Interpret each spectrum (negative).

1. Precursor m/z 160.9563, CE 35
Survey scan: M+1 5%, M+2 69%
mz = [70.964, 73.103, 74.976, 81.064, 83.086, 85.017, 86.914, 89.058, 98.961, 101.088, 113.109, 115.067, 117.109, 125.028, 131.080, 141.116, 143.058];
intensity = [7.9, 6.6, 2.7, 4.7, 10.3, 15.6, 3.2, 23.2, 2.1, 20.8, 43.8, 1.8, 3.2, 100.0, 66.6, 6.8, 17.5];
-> Best ion formula, uncertain: C6H3Cl2O-. A better scan would help confirm this. Some main peaks are unassigned, so the spectrum may be mixed. Elutes at 2387 s.

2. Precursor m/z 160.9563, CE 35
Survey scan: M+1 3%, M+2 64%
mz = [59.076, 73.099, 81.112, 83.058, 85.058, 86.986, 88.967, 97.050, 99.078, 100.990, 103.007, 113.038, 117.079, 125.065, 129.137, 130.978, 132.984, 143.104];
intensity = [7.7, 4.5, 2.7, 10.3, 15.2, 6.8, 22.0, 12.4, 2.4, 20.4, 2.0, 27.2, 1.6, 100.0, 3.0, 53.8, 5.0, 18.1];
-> Best ion formula, uncertain: C6H3Cl2O-. A better scan would help confirm this. Some main peaks are unassigned, so the spectrum may be mixed. Elutes at 2385 s.

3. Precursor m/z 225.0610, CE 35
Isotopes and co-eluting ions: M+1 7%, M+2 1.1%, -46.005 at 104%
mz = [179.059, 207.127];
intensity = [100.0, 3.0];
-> Best ion formula, uncertain: C7H13O8-. A better scan would help confirm this. Elutes at 2363 s.

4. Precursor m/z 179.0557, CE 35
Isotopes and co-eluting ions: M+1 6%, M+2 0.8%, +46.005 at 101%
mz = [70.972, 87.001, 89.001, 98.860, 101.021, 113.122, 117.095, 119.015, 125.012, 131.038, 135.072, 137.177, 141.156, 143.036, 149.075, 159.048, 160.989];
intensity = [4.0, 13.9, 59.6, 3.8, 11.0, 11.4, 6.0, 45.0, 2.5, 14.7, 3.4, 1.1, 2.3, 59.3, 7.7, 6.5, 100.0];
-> Best ion formula, uncertain: C6H11O6-. A better scan would help confirm this. Some main peaks are unassigned, so the spectrum may be mixed. Elutes at 2351 s.

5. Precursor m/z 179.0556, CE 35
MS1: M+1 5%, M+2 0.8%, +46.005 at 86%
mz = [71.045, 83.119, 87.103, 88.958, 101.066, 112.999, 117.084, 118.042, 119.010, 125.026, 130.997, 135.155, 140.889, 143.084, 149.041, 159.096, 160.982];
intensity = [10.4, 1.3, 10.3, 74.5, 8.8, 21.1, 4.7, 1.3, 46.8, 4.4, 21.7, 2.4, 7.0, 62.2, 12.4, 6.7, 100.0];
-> Best ion formula, uncertain: C6H11O6-. A better scan would help confirm this. Some main peaks are unassigned, so the spectrum may be mixed. Elutes at 2347 s.

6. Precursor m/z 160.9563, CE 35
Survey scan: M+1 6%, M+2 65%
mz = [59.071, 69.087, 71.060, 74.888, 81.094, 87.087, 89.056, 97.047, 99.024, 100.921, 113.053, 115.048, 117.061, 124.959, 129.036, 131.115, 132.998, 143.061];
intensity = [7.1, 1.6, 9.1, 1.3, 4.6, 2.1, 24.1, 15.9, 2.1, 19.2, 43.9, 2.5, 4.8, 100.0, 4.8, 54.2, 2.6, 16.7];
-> Best ion formula, uncertain: C6H3Cl2O-. May be an in-source fragment. Some main peaks are unassigned, so the spectrum may be mixed. Elutes at 2371 s.

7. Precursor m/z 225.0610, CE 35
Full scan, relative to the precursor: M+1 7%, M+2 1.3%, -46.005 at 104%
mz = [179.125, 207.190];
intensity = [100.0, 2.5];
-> Best ion formula, uncertain: C7H13O8-. A better scan would help confirm this. Some main peaks are unassigned, so the spectrum may be mixed. Elutes at 2302 s.

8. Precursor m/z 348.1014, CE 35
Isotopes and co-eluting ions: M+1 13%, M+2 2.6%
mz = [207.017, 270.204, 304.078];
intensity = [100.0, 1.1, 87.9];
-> [M-H]- of C16H19N3O4S; a weak lead is Ampicillin, CC1(C)SC2C(NC(=O)C(N)c3ccccc3)C(=O)N2C1C(=O)O or something close to it. A better scan would help confirm this. Confidence 0.56. Elutes at 2369 s.
Fragment ions: 304.078: C14H14N3O3S- (loss of C2H4O)
Chance of each structure for C16H19N3O4S [M-H]-: Ampicillin, CC1(C)SC2C(NC(=O)C(N)c3ccccc3)C(=O)N2C1C(=O)O: 0.56 | CC1(C)SC2CN(NC(=O)Cc3ccccc3)C(=O)N2C1C(=O)O: 0.06 | Penicillin T, CC1(C)SC2C(NC(=O)Cc3ccc(N)cc3)C(=O)N2C1C(=O)O: 0.06 | cephradine, CC1=C(C(=O)O)N2C(=O)C(NC(=O)C(N)C3=CCC=CC3)C2SC1: 0.04 | none of these: 0.28

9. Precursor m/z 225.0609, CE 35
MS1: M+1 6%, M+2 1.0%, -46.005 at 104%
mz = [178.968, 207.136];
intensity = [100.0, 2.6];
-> Best ion formula, uncertain: C7H13O8-. A better scan would help confirm this. Some main peaks are unassigned, so the spectrum may be mixed. Elutes at 2358 s.

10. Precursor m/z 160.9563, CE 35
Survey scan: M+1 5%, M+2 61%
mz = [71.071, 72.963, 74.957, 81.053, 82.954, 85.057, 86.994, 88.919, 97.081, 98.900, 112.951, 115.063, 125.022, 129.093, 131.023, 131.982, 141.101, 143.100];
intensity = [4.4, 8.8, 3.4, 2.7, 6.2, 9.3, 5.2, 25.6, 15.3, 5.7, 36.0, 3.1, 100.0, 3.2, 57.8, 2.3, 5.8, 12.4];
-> Best ion formula, uncertain: C6H3Cl2O-. A better scan would help confirm this. Some main peaks are unassigned, so the spectrum may be mixed. Elutes at 2377 s.

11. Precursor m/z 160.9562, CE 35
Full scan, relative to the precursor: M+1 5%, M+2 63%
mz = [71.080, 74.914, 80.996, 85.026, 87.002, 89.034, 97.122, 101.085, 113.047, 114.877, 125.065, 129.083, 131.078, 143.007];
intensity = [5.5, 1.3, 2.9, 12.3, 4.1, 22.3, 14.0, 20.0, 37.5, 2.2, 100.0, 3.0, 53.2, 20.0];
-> Best ion formula, uncertain: C6H3Cl2O-. A better scan would help confirm this. Some main peaks are unassigned, so the spectrum may be mixed. Elutes at 2391 s.

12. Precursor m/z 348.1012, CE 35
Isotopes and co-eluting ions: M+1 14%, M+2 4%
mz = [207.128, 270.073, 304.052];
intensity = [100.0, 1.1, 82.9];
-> Best ion formula, uncertain: C16H18N3O4S-. A better scan would help confirm this. Elutes at 2387 s.

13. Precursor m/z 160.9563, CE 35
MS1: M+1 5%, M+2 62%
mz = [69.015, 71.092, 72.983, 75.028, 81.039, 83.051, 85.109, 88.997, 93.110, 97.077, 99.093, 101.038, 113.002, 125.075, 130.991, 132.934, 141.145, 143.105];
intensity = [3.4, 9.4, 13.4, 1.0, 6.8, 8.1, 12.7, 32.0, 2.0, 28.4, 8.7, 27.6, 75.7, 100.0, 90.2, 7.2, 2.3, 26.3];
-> Best ion formula, uncertain: C6H3Cl2O-. A better scan would help confirm this. Some main peaks are unassigned, so the spectrum may be mixed. Elutes at 2297 s.

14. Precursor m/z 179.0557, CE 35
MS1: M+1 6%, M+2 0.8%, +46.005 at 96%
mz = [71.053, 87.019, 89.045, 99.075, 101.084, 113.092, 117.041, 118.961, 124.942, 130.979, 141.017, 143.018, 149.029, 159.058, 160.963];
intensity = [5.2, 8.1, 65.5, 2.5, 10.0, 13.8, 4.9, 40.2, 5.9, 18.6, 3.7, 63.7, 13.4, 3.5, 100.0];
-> Best ion formula, uncertain: C6H11O6-. A better scan would help confirm this. Some main peaks are unassigned, so the spectrum may be mixed. Elutes at 2358 s.

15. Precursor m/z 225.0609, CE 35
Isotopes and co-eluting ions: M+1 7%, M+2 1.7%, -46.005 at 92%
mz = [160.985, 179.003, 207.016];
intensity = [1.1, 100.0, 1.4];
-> Best ion formula, uncertain: C7H13O8-. A better scan would help confirm this. Some main peaks are unassigned, so the spectrum may be mixed. Elutes at 2305 s.

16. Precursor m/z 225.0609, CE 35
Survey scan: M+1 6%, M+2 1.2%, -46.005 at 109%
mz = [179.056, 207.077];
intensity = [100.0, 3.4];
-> Best ion formula, uncertain: C7H13O8-. Confidence 0.89. Elutes at 2353 s.
Fragment ions: 179.056: C6H11O6- (loss of CH2O2)

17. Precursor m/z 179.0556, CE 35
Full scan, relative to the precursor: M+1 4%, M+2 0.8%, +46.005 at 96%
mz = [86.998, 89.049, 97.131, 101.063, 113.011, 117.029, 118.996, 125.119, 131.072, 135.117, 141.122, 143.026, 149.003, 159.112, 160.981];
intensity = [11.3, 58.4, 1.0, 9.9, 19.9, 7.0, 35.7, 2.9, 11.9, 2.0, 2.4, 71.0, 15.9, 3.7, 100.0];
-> Best ion formula, uncertain: C6H11O6-. A better scan would help confirm this. Some main peaks are unassigned, so the spectrum may be mixed. Elutes at 2388 s.

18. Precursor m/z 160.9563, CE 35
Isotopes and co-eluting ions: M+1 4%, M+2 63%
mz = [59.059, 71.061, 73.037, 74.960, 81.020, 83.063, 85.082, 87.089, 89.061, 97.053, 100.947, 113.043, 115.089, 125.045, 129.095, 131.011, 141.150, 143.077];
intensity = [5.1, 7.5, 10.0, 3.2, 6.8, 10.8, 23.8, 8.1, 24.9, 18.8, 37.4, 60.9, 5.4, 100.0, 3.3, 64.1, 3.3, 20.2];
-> Best ion formula, uncertain: C6H3Cl2O-. May be an in-source fragment. Some main peaks are unassigned, so the spectrum may be mixed. Elutes at 2362 s.

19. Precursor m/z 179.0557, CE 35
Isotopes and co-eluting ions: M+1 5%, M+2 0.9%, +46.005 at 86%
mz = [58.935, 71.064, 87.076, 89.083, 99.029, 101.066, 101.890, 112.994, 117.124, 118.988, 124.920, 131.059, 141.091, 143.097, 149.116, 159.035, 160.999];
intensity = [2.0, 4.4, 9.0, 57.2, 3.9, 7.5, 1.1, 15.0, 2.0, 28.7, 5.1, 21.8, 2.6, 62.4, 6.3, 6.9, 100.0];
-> Best ion formula, uncertain: C6H11O6-. A better scan would help confirm this. Some main peaks are unassigned, so the spectrum may be mixed. Elutes at 2359 s.

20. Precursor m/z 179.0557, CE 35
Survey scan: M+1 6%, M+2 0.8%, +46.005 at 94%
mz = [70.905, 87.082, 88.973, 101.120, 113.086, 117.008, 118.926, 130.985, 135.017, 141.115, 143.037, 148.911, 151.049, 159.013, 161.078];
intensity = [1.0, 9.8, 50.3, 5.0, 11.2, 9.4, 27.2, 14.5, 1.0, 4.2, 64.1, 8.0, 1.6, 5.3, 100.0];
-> Best ion formula, uncertain: C6H11O6-. A better scan would help confirm this. Some main peaks are unassigned, so the spectrum may be mixed. Elutes at 2365 s.

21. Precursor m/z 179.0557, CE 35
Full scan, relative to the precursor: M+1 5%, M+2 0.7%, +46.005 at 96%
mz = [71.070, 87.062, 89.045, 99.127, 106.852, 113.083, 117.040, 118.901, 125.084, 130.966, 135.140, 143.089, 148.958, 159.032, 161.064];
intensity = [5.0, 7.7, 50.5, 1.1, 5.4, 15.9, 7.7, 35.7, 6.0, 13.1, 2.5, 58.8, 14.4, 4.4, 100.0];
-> Best ion formula, uncertain: C6H11O6-. A better scan would help confirm this. Some main peaks are unassigned, so the spectrum may be mixed. Elutes at 2363 s.

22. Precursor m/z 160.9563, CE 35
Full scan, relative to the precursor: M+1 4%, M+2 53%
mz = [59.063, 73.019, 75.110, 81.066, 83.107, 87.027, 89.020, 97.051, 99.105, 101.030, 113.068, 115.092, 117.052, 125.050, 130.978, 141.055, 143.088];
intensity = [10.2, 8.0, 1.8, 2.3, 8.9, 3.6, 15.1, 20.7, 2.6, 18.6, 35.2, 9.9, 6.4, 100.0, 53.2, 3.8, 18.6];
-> Best ion formula, uncertain: C6H3Cl2O-. May be an in-source fragment. Some main peaks are unassigned, so the spectrum may be mixed. Elutes at 2361 s.

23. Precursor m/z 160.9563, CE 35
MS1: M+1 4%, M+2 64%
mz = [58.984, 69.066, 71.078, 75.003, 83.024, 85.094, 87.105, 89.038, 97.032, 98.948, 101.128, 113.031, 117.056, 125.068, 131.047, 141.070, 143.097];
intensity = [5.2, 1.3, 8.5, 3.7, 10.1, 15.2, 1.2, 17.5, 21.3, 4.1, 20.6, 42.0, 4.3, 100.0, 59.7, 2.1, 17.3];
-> Best ion formula, uncertain: C6H3Cl2O-. A better scan would help confirm this. Some main peaks are unassigned, so the spectrum may be mixed. Elutes at 2310 s.

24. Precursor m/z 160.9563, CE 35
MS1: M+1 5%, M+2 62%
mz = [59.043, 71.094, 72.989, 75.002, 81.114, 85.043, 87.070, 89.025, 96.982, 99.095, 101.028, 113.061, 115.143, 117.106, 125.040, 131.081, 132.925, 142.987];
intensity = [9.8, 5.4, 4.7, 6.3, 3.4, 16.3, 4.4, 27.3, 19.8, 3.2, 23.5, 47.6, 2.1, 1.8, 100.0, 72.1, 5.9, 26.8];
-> Best ion formula, uncertain: C6H3Cl2O-. May be an in-source fragment. Some main peaks are unassigned, so the spectrum may be mixed. Elutes at 2350 s.

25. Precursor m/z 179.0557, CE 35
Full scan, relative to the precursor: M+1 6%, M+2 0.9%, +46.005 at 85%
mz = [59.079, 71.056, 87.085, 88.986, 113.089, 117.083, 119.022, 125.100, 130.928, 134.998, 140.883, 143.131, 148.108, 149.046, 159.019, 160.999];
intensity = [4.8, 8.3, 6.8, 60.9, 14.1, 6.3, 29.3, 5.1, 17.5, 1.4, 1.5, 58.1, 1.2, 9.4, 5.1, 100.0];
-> Best ion formula, uncertain: C6H11O6-. A better scan would help confirm this. Some main peaks are unassigned, so the spectrum may be mixed. Elutes at 2356 s.

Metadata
Listed for the study as a whole: Jatropha curcas, blank sample
MS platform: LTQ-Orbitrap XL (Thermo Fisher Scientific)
Sample metadata: organism: Jatropha curcas; tissue: fruit; dev stage: stage 3; isolate: KDRI2022_SE15_JC0003
Data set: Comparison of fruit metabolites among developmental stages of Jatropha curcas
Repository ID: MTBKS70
